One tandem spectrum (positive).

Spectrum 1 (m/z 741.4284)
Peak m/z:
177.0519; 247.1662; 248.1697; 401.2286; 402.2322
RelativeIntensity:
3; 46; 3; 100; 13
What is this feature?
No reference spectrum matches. Candidate ion formulas, none certain: C39H62N2NaO10+ 0.32. Observed at 4.8 min.

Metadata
Organism or sample type: Alternaria
MS platform: Q Exactive
Study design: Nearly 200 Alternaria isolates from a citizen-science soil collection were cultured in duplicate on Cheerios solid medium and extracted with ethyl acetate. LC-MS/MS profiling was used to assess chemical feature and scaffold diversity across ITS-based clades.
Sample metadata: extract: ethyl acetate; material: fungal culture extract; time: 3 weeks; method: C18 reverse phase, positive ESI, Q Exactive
Data set: Chemical and Genetic Fungal Diversity
